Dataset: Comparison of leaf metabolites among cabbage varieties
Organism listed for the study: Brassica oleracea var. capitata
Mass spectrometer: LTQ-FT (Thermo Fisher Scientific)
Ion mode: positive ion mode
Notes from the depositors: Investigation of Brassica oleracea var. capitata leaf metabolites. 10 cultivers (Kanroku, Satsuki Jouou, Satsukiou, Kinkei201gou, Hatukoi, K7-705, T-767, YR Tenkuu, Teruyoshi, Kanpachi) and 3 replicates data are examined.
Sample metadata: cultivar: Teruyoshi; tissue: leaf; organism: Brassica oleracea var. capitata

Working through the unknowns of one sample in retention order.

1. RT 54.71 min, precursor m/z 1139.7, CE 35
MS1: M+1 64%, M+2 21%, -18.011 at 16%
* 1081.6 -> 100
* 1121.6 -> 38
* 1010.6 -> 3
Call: [M+K]+ of C60H92N8O11; a weak lead is Aureobasidin A, CCC(C)C1NC(=O)C2CCCN2C(=O)C(Cc2ccccc2)N(C)C(=O)C(Cc2ccccc2)NC(=O)C(C(C)C)N(C)C(=O)C(C(C)CC)OC(=O)C(C(C)(C)O)N(C)C(=O)C(CC(C)C)NC(=O)C(C(C)C)N(C)C1=O or something close to it. Another ion of the same compound would help confirm this. Estimated probability 0.69.

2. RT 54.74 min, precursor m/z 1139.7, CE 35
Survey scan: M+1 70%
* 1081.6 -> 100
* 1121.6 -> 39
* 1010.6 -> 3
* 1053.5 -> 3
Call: [M+K]+ of C60H92N8O11; a weak lead is Aureobasidin A, CCC(C)C1NC(=O)C2CCCN2C(=O)C(Cc2ccccc2)N(C)C(=O)C(Cc2ccccc2)NC(=O)C(C(C)C)N(C)C(=O)C(C(C)CC)OC(=O)C(C(C)(C)O)N(C)C(=O)C(CC(C)C)NC(=O)C(C(C)C)N(C)C1=O or something close to it. Another ion of the same compound would help confirm this. Estimated probability 0.69.

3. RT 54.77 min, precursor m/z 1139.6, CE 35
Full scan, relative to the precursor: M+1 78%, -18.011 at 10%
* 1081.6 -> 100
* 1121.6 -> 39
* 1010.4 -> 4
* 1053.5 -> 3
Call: Tentative composition C60H92KN8O11+. Another ion of the same compound would help confirm this.

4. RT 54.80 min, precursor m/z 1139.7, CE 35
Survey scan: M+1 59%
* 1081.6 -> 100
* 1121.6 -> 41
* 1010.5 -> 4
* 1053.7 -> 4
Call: [M+K]+ of C60H92N8O11; a weak lead is Aureobasidin A, CCC(C)C1NC(=O)C2CCCN2C(=O)C(Cc2ccccc2)N(C)C(=O)C(Cc2ccccc2)NC(=O)C(C(C)C)N(C)C(=O)C(C(C)CC)OC(=O)C(C(C)(C)O)N(C)C(=O)C(CC(C)C)NC(=O)C(C(C)C)N(C)C1=O or something close to it. Another ion of the same compound would help confirm this. Estimated probability 0.68.

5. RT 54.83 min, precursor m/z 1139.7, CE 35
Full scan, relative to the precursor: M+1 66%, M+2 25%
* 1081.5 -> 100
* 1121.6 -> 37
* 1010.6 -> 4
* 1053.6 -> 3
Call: Tentative composition C60H92KN8O11+. Another ion of the same compound would help confirm this.

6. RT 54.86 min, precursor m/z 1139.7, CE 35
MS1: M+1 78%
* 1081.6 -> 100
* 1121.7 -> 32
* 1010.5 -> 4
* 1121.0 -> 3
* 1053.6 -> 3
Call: Tentative composition C60H92KN8O11+. Another ion of the same compound would help confirm this.

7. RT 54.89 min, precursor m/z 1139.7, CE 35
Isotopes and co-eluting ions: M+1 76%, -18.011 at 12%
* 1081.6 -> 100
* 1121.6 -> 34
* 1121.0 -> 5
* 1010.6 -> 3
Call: [M+K]+ of C60H92N8O11; a weak lead is Aureobasidin A, CCC(C)C1NC(=O)C2CCCN2C(=O)C(Cc2ccccc2)N(C)C(=O)C(Cc2ccccc2)NC(=O)C(C(C)C)N(C)C(=O)C(C(C)CC)OC(=O)C(C(C)(C)O)N(C)C(=O)C(CC(C)C)NC(=O)C(C(C)C)N(C)C1=O or something close to it. Another ion of the same compound would help confirm this. Estimated probability 0.67.

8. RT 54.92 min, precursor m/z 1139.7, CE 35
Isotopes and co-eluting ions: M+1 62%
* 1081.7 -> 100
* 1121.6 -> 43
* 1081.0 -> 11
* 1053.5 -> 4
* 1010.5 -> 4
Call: [M+K]+ of C60H92N8O11; a weak lead is Aureobasidin A, CCC(C)C1NC(=O)C2CCCN2C(=O)C(Cc2ccccc2)N(C)C(=O)C(Cc2ccccc2)NC(=O)C(C(C)C)N(C)C(=O)C(C(C)CC)OC(=O)C(C(C)(C)O)N(C)C(=O)C(CC(C)C)NC(=O)C(C(C)C)N(C)C1=O or something close to it. Another ion of the same compound would help confirm this. Estimated probability 0.67.

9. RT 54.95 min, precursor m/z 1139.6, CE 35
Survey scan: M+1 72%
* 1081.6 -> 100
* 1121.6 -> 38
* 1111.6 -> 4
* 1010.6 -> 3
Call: [M+K]+ of C60H92N8O11; a weak lead is Aureobasidin A, CCC(C)C1NC(=O)C2CCCN2C(=O)C(Cc2ccccc2)N(C)C(=O)C(Cc2ccccc2)NC(=O)C(C(C)C)N(C)C(=O)C(C(C)CC)OC(=O)C(C(C)(C)O)N(C)C(=O)C(CC(C)C)NC(=O)C(C(C)C)N(C)C1=O or something close to it. Another ion of the same compound would help confirm this. Estimated probability 0.68.

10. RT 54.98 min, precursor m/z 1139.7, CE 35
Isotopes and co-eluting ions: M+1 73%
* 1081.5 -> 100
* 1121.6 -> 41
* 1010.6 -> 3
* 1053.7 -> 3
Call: Tentative composition C60H92KN8O11+. Another ion of the same compound would help confirm this.

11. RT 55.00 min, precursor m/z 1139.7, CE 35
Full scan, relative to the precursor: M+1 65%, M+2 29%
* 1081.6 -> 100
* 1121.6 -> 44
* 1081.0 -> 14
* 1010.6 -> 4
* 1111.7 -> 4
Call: [M+K]+ of C60H92N8O11; a weak lead is Aureobasidin A, CCC(C)C1NC(=O)C2CCCN2C(=O)C(Cc2ccccc2)N(C)C(=O)C(Cc2ccccc2)NC(=O)C(C(C)C)N(C)C(=O)C(C(C)CC)OC(=O)C(C(C)(C)O)N(C)C(=O)C(CC(C)C)NC(=O)C(C(C)C)N(C)C1=O or something close to it. Another ion of the same compound would help confirm this. Estimated probability 0.56.

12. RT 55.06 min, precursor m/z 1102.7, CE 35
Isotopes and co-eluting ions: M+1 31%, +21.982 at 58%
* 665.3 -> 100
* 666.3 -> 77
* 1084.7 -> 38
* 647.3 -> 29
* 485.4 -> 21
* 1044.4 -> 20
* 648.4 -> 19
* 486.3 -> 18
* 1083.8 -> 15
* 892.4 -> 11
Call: [M+H]+ of C60H92N8O11; a weak lead is Aureobasidin A, CCC(C)C1NC(=O)C2CCCN2C(=O)C(Cc2ccccc2)N(C)C(=O)C(Cc2ccccc2)NC(=O)C(C(C)C)N(C)C(=O)C(C(C)CC)OC(=O)C(C(C)(C)O)N(C)C(=O)C(CC(C)C)NC(=O)C(C(C)C)N(C)C1=O or something close to it. The selected precursor is its M+1 isotope peak. Estimated probability 0.52.

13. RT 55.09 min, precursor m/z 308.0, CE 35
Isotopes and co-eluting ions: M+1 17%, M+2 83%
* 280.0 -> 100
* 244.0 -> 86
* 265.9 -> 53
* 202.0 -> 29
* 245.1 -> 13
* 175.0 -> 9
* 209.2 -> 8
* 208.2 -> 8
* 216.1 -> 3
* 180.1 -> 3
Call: Reads as inorganic or metal-containing ion. This scan alone may not settle the call. Estimated probability 0.78.

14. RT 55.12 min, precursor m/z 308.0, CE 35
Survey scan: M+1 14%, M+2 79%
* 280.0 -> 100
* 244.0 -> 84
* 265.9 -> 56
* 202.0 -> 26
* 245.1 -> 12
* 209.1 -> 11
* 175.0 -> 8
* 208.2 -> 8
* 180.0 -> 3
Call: Reads as inorganic or metal-containing ion. This scan alone may not settle the call. Estimated probability 0.78.

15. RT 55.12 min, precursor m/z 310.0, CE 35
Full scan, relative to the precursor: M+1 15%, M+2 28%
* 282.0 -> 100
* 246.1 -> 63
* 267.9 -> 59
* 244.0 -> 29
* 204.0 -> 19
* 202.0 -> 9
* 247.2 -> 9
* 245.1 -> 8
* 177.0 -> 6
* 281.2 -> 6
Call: Reads as inorganic or metal-containing ion. This scan alone may not settle the call. Estimated probability 0.78.

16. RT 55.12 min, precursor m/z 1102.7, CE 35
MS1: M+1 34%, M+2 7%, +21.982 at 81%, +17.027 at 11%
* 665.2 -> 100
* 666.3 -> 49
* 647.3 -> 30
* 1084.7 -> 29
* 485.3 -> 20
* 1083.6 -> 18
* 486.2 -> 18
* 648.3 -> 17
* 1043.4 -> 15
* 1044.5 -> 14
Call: [M+H]+ of C60H92N8O11; a weak lead is Aureobasidin A, CCC(C)C1NC(=O)C2CCCN2C(=O)C(Cc2ccccc2)N(C)C(=O)C(Cc2ccccc2)NC(=O)C(C(C)C)N(C)C(=O)C(C(C)CC)OC(=O)C(C(C)(C)O)N(C)C(=O)C(CC(C)C)NC(=O)C(C(C)C)N(C)C1=O or something close to it. The selected precursor is its M+1 isotope peak. Estimated probability 0.58.

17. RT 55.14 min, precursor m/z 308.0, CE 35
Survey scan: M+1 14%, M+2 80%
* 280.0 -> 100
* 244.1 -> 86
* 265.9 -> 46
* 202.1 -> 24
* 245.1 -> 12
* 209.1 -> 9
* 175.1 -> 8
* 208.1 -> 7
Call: Reads as inorganic or metal-containing ion. This scan alone may not settle the call. Estimated probability 0.78.

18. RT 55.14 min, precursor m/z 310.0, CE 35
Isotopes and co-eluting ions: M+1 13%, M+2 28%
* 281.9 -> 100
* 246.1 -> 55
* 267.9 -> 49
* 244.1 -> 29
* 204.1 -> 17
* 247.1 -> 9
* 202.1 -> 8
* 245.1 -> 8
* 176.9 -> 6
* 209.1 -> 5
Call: Reads as inorganic or metal-containing ion. This scan alone may not settle the call. Estimated probability 0.78.

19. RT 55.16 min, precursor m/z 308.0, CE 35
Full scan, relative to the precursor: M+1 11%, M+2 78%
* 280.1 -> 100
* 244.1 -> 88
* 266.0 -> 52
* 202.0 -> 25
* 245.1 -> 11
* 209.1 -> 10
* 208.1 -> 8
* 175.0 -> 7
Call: Reads as inorganic or metal-containing ion. This scan alone may not settle the call. Estimated probability 0.78.

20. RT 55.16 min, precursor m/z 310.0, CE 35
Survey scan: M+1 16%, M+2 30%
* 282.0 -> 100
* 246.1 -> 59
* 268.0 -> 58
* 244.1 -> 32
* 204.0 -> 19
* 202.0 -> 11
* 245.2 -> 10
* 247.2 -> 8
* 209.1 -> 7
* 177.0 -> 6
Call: Reads as inorganic or metal-containing ion. This scan alone may not settle the call. Estimated probability 0.78.

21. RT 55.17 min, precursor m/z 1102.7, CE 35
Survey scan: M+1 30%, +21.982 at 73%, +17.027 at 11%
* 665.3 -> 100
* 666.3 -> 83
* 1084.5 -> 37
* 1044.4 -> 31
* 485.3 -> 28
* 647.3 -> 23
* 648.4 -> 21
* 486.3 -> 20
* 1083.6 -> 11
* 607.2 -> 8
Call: [M+H]+ of C60H92N8O11; a weak lead is Aureobasidin A, CCC(C)C1NC(=O)C2CCCN2C(=O)C(Cc2ccccc2)N(C)C(=O)C(Cc2ccccc2)NC(=O)C(C(C)C)N(C)C(=O)C(C(C)CC)OC(=O)C(C(C)(C)O)N(C)C(=O)C(CC(C)C)NC(=O)C(C(C)C)N(C)C1=O or something close to it. Likely class: Peptidomimetics. The selected precursor is its M+1 isotope peak. Estimated probability 0.51.

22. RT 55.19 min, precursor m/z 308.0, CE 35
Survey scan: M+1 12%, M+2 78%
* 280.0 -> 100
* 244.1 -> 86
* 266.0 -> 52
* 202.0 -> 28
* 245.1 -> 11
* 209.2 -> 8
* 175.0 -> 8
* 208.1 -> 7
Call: Reads as inorganic or metal-containing ion. This scan alone may not settle the call. Estimated probability 0.78.

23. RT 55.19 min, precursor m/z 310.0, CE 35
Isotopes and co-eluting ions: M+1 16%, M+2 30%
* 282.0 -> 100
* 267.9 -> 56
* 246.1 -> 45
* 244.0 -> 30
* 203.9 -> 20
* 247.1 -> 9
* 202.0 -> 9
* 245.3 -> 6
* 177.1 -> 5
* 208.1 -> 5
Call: Reads as inorganic or metal-containing ion. This scan alone may not settle the call. Estimated probability 0.78.

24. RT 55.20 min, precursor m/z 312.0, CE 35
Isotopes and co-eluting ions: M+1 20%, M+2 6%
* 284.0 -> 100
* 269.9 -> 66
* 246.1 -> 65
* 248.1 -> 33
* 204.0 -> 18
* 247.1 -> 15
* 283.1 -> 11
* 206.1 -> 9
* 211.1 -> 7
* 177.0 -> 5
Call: Reads as inorganic or metal-containing ion. This scan alone may not settle the call. Estimated probability 0.78.

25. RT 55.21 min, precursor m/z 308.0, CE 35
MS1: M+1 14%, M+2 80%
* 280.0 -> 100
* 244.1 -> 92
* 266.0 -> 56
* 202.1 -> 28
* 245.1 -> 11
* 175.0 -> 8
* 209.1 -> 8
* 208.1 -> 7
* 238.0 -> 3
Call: Reads as inorganic or metal-containing ion. This scan alone may not settle the call. Estimated probability 0.78.

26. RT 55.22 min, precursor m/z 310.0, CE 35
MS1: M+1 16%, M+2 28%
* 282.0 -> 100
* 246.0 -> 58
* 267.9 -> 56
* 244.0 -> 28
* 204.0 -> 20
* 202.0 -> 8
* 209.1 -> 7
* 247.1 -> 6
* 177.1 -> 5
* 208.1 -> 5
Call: Reads as inorganic or metal-containing ion. This scan alone may not settle the call. Estimated probability 0.78.

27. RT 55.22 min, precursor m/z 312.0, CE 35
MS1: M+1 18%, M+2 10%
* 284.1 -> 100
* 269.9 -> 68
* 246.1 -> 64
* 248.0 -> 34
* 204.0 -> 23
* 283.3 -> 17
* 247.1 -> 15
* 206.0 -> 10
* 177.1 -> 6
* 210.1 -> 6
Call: Reads as inorganic or metal-containing ion. This scan alone may not settle the call. Estimated probability 0.78.

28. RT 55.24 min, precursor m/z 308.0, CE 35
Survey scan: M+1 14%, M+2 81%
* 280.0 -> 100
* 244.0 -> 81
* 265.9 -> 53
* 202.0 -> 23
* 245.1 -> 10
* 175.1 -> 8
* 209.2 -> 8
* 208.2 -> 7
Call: Reads as inorganic or metal-containing ion. This scan alone may not settle the call. Estimated probability 0.78.

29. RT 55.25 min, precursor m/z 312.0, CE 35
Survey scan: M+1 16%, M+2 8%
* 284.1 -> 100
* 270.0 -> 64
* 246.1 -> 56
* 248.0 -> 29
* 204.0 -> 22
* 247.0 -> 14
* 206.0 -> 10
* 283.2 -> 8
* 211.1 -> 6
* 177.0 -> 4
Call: Reads as metal adduct ion. This scan alone may not settle the call. Estimated probability 0.69.

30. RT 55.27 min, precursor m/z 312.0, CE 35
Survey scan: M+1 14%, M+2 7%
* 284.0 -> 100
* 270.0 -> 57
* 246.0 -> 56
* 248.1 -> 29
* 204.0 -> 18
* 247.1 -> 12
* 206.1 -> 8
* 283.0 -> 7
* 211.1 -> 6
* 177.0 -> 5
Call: Reads as metal adduct ion. This scan alone may not settle the call. Estimated probability 0.69.

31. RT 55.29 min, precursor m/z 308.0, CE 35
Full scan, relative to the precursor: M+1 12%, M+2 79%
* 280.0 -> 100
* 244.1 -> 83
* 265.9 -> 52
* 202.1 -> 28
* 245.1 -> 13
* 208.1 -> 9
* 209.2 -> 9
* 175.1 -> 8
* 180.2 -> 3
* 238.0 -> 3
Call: Reads as inorganic or metal-containing ion. This scan alone may not settle the call. Estimated probability 0.78.

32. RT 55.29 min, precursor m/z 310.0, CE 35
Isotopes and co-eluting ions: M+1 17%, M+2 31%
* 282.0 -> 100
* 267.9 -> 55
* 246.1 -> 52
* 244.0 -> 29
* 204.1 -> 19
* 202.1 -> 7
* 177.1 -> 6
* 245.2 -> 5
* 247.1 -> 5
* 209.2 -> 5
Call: Reads as inorganic or metal-containing ion. This scan alone may not settle the call. Estimated probability 0.78.

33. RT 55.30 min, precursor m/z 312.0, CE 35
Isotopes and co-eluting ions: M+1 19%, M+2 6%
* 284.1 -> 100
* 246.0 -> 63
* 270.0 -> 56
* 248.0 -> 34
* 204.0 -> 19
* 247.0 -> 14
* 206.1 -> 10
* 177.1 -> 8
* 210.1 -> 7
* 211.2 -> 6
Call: Reads as inorganic or metal-containing ion. This scan alone may not settle the call. Estimated probability 0.78.

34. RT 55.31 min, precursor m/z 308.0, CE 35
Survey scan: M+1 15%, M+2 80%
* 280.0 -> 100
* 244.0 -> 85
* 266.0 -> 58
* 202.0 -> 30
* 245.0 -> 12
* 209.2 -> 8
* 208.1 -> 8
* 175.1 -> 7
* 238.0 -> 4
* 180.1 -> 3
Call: Reads as inorganic or metal-containing ion. This scan alone may not settle the call. Estimated probability 0.78.
